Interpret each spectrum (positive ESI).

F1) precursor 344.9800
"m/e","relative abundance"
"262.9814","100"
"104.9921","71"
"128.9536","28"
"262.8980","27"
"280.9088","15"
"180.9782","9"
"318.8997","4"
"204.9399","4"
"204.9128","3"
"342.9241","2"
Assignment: Likely inorganic or metal-containing ion. (p = 0.80). Observed at 89 s.

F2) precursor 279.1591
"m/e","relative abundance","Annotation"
"149.0233","100","C8H5O3+"
"220.9702","16",""
"156.9482","11",""
"262.1790","6",""
"196.9270","6",""
"261.2180","5",""
"218.9365","4",""
"151.1998","4",""
Assignment: C16H23O4+; most likely C16H22O4 as [M+H]+. No structure assigned. (p = 0.96). Observed at 91 s.
Ranked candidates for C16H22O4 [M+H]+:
- Dibutyl phthalate, CCCCOC(=O)c1ccccc1C(=O)OCCCC, p=0.30
- Diisobutyl phthalate, CC(C)COC(=O)c1ccccc1C(=O)OCC(C)C, p=0.11
- MEHP, CCCCC(CC)COC(=O)c1ccccc1C(=O)O, p=0.08
- Octyl hydrogen phthalate, CCCCCCCCOC(=O)c1ccccc1C(=O)O, p=0.05
- other, p=0.46

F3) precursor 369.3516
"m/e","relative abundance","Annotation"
"369.3513","100","C27H45+ precursor"
"128.9535","40",""
"161.1325","15","C12H17+"
"147.1168","11","C11H15+"
"135.1169","10","C10H15+"
"175.1483","7","C13H19+"
"243.2108","6","C18H27+"
"109.1009","6","C8H13+"
"259.2417","6","C19H31+"
"149.1326","6","C11H17+"
"215.1795","5","C16H23+"
"257.2268","5","C19H29+"
"233.2263","4","C17H29+"
"95.0853","4","C7H11+"
"203.1794","4","C15H23+"
"189.1637","4","C14H21+"
"229.1951","4","C17H25+"
"123.1169","3","C9H15+"
Assignment: Tentatively Cholesterol, CC(C)CCCC(C)C1CCC2C3CC=C4CC(O)CCC4(C)C3CCC12C (C27H46O, [M+H-H2O]+). (p = 0.59). Observed at 94 s.
Ranked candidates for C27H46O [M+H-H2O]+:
- Cholesterol, CC(C)CCCC(C)C1CCC2C3CC=C4CC(O)CCC4(C)C3CCC12C, p=0.59
- other, p=0.41

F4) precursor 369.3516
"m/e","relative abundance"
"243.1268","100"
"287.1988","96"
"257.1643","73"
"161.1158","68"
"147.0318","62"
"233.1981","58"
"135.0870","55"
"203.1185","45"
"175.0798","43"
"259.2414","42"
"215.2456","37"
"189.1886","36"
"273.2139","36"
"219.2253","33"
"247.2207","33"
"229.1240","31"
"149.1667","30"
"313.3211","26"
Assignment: Composition C27H45+; not identified further. This scan alone may not settle the call. Some main peaks are unassigned, so the spectrum may be mixed. Observed at 95 s.

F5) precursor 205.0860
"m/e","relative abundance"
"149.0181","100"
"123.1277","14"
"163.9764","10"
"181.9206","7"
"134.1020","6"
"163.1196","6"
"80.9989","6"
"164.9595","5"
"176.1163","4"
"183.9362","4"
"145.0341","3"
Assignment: Likely inorganic or metal-containing ion. This scan alone may not settle the call. (p = 0.78). Observed at 99 s.

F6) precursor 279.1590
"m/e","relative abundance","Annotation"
"149.0233","100","C8H5O3+"
"220.9707","14",""
"196.9266","8",""
"156.9480","6",""
"252.9294","5",""
"170.1090","4",""
"271.9266","3",""
"95.0859","3",""
Assignment: C16H23O4+; most likely C16H22O4 as [M+H]+. No structure assigned. (p = 0.96). Observed at 104 s.
Ranked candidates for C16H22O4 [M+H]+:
- Dibutyl phthalate, CCCCOC(=O)c1ccccc1C(=O)OCCCC, p=0.30
- Diisobutyl phthalate, CC(C)COC(=O)c1ccccc1C(=O)OCC(C)C, p=0.11
- MEHP, CCCCC(CC)COC(=O)c1ccccc1C(=O)O, p=0.08
- Octyl hydrogen phthalate, CCCCCCCCOC(=O)c1ccccc1C(=O)O, p=0.05
- other, p=0.46

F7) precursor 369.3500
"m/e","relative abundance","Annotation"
"369.3512","100","C27H45+ precursor"
"128.9535","28",""
"161.1325","8","C12H17+"
"147.1169","7","C11H15+"
"135.1167","6","C10H15+"
"243.2107","4","C18H27+"
"175.1479","4","C13H19+"
"286.9430","4",""
"109.1009","3","C8H13+"
"189.1640","3","C14H21+"
"149.1326","3","C11H17+"
"233.2264","3","C17H29+"
"203.1795","3","C15H23+"
"215.1796","3","C16H23+"
"259.2423","3","C19H31+"
"257.2270","3","C19H29+"
"95.0852","2","C7H11+"
"123.1166","2","C9H15+"
Assignment: Tentatively Cholesterol, CC(C)CCCC(C)C1CCC2C3CC=C4CC(O)CCC4(C)C3CCC12C (C27H46O, [M+H-H2O]+). (p = 0.59). Observed at 107 s.
Ranked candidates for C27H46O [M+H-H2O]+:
- Cholesterol, CC(C)CCCC(C)C1CCC2C3CC=C4CC(O)CCC4(C)C3CCC12C, p=0.59
- other, p=0.41

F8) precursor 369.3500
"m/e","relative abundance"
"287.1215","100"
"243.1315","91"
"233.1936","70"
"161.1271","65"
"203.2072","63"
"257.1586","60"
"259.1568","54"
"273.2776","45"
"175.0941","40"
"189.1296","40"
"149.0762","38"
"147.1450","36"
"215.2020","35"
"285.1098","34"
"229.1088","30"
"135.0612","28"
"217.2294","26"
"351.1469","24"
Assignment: Composition C27H45+; not identified further. This scan alone may not settle the call. Some main peaks are unassigned, so the spectrum may be mixed. Observed at 108 s.

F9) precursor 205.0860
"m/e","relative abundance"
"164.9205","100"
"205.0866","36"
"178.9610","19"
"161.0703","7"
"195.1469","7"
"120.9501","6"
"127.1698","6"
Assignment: Likely inorganic or metal-containing ion. This scan alone may not settle the call. (p = 0.78). Observed at 110 s.

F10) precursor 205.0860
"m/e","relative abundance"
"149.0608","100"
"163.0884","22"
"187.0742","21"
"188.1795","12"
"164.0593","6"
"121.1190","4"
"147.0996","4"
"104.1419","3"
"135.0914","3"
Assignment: Tentative composition C12H13O3+. This scan alone may not settle the call. Observed at 112 s.

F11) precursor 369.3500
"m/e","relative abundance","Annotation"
"369.3512","100","C27H45+ precursor"
"128.9535","27",""
"161.1324","8","C12H17+"
"147.1168","7","C11H15+"
"135.1169","5","C10H15+"
"243.2110","4","C18H27+"
"175.1481","4","C13H19+"
"233.2264","4","C17H29+"
"215.1800","4","C16H23+"
"286.9422","3",""
"259.2416","3","C19H31+"
"189.1637","3","C14H21+"
"257.2264","3","C19H29+"
"203.1795","3","C15H23+"
"109.1010","3","C8H13+"
"287.2729","3","C21H35+ (C6H10 lost)"
"149.1325","3","C11H17+"
"95.0853","2","C7H11+"
Assignment: Tentatively Cholesterol, CC(C)CCCC(C)C1CCC2C3CC=C4CC(O)CCC4(C)C3CCC12C (C27H46O, [M+H-H2O]+). Class: Steroids and steroid derivatives. (p = 0.58). Observed at 119 s.
Ranked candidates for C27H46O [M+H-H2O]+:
- Cholesterol, CC(C)CCCC(C)C1CCC2C3CC=C4CC(O)CCC4(C)C3CCC12C, p=0.58
- other, p=0.42

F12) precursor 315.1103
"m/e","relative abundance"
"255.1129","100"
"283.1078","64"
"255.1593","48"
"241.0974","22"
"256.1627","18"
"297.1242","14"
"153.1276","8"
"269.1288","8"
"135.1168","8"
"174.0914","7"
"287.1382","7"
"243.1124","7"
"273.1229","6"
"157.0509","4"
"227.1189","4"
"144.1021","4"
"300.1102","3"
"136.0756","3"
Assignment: By mass alone: 153.1276 C10H17O+, 135.1168 C10H15+. Formula: undetermined. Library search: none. Observed at 178 s.

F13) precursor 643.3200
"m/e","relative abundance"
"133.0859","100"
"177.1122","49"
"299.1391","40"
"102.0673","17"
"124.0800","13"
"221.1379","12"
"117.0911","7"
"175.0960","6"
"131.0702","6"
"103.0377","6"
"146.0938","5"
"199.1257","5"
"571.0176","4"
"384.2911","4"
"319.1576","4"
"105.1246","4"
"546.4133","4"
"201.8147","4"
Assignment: By mass alone: 133.0859 C6H13O3+, 131.0702 C6H11O3+, 117.0911 C6H13O2+. Formula: undetermined. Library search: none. Observed at 183 s.

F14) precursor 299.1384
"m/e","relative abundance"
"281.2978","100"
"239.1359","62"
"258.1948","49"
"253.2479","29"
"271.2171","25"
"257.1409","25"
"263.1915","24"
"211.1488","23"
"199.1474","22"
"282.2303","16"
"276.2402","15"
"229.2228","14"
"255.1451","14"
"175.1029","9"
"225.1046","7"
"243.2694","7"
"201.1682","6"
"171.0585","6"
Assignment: Tentative composition C17H19N2O3+. This scan alone may not settle the call. Some main peaks are unassigned, so the spectrum may be mixed. Observed at 190 s.

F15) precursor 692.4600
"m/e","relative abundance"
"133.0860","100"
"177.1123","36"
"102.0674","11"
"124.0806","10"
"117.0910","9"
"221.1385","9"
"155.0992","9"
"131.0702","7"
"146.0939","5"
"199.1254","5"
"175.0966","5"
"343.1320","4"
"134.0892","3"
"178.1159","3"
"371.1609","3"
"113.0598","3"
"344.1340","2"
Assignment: By mass alone: 133.0860 C6H13O3+, 131.0702 C6H11O3+, 117.0910 C6H13O2+. Formula: undetermined. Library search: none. Observed at 196 s.

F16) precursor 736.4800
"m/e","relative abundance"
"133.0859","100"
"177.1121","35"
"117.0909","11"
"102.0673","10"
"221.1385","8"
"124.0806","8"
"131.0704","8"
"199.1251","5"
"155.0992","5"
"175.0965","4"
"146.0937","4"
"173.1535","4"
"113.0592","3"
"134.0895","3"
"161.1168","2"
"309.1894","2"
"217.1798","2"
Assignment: By mass alone: 133.0859 C6H13O3+, 131.0704 C6H11O3+, 117.0909 C6H13O2+. Formula: undetermined. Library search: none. Observed at 197 s.

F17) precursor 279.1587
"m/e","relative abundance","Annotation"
"149.0234","100","C8H5O3+"
"95.0855","7","C7H11+"
"109.1011","7","C8H13+"
"261.2230","6",""
"123.1171","6","C9H15+"
"262.1823","5",""
"137.1331","5","C10H17+"
"182.8605","3",""
"224.0254","3",""
"100.9597","3",""
"206.9138","2",""
"105.1327","2",""
"175.9570","2",""
Assignment: Tentatively Dibutyl phthalate, CCCCOC(=O)c1ccccc1C(=O)OCCCC or a related isomer (C16H22O4, [M+H]+). (p = 0.51). Observed at 197 s.
Ranked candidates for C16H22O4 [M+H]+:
- Dibutyl phthalate, CCCCOC(=O)c1ccccc1C(=O)OCCCC, p=0.51
- Diisobutyl phthalate, CC(C)COC(=O)c1ccccc1C(=O)OCC(C)C, p=0.07
- MEHP, CCCCC(CC)COC(=O)c1ccccc1C(=O)O, p=0.05
- other, p=0.37

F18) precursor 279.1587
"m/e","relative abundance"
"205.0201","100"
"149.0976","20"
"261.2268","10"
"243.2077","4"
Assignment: Composition C16H23O4+; not identified further. This scan alone may not settle the call. Some main peaks are unassigned, so the spectrum may be mixed. Observed at 198 s.

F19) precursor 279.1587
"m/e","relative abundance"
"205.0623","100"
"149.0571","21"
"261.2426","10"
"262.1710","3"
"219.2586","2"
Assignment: Composition C16H23O4+; not identified further. This scan alone may not settle the call. Some main peaks are unassigned, so the spectrum may be mixed. Observed at 212 s.

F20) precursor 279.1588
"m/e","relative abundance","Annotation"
"149.0232","100","C8H5O3+"
"95.0854","9","C7H11+"
"261.2202","6",""
"109.1009","6","C8H13+"
"123.1167","6","C9H15+"
"201.0457","3",""
"262.1796","3",""
"219.2042","3",""
"137.1321","3",""
"202.8677","2",""
"159.1178","2",""
"99.9643","2",""
"109.0635","2",""
"93.0692","2",""
Assignment: Tentatively Dibutyl phthalate, CCCCOC(=O)c1ccccc1C(=O)OCCCC or a related isomer (C16H22O4, [M+H]+). (p = 0.51). Observed at 218 s.
Ranked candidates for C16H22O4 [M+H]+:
- Dibutyl phthalate, CCCCOC(=O)c1ccccc1C(=O)OCCCC, p=0.51
- Diisobutyl phthalate, CC(C)COC(=O)c1ccccc1C(=O)OCC(C)C, p=0.07
- MEHP, CCCCC(CC)COC(=O)c1ccccc1C(=O)O, p=0.05
- other, p=0.37

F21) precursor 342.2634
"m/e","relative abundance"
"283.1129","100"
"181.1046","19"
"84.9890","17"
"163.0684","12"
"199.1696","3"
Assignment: Tentative composition C19H36NO4+. This scan alone may not settle the call. Some main peaks are unassigned, so the spectrum may be mixed. Observed at 224 s.

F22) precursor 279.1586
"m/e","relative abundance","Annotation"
"149.0232","100","C8H5O3+"
"95.0853","10","C7H11+"
"109.1010","10","C8H13+"
"274.0011","6",""
"192.0491","6",""
"250.2639","6",""
"262.1808","5",""
"112.9261","5",""
"142.0156","4",""
"126.9375","4",""
Assignment: Tentatively Dibutyl phthalate, CCCCOC(=O)c1ccccc1C(=O)OCCCC or a related isomer (C16H22O4, [M+H]+). Class: Benzene and substituted derivatives. (p = 0.50). Observed at 228 s.
Ranked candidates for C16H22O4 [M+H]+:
- Dibutyl phthalate, CCCCOC(=O)c1ccccc1C(=O)OCCCC, p=0.50
- Diisobutyl phthalate, CC(C)COC(=O)c1ccccc1C(=O)OCC(C)C, p=0.07
- MEHP, CCCCC(CC)COC(=O)c1ccccc1C(=O)O, p=0.05
- other, p=0.38

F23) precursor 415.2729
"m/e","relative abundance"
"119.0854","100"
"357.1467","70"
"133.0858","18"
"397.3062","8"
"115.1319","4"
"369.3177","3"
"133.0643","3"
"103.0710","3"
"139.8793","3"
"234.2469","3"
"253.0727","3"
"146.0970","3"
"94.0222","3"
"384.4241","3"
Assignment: By mass alone: 133.0858 C6H13O3+, 119.0854 C9H11+. Formula: undetermined. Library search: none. Observed at 229 s.

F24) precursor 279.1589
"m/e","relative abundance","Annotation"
"149.0233","100","C8H5O3+"
"95.0852","22","C7H11+"
"109.1009","17","C8H13+"
"123.1166","13","C9H15+"
"137.1328","8","C10H17+"
"121.1015","7","C9H13+"
"261.2211","7",""
"135.1176","5","C10H15+"
"107.0854","5","C8H11+"
"149.1327","4",""
"173.1331","4",""
"195.1364","4",""
"209.1544","3",""
"262.1794","3",""
"133.0653","3",""
"133.1018","3",""
"190.1488","3",""
"165.0162","2",""
Assignment: C16H23O4+; most likely C16H22O4 as [M+H]+. No structure assigned. (p = 0.94). Observed at 239 s.
Ranked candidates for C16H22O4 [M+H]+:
- Dibutyl phthalate, CCCCOC(=O)c1ccccc1C(=O)OCCCC, p=0.30
- Diisobutyl phthalate, CC(C)COC(=O)c1ccccc1C(=O)OCC(C)C, p=0.07
- MEHP, CCCCC(CC)COC(=O)c1ccccc1C(=O)O, p=0.05
- other, p=0.58

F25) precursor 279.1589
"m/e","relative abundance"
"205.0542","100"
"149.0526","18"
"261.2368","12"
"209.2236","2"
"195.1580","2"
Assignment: Composition C16H23O4+; not identified further. This scan alone may not settle the call. Some main peaks are unassigned, so the spectrum may be mixed. Observed at 240 s.

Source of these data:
Organism or sample type: Homo sapiens
Mass spectrometer: LTQ Velos ETD
Clinical group: undiagnosed disease network participant (proband or relative)
Method: LC-MS/MS lipidomics positive mode
Material: blood plasma
Data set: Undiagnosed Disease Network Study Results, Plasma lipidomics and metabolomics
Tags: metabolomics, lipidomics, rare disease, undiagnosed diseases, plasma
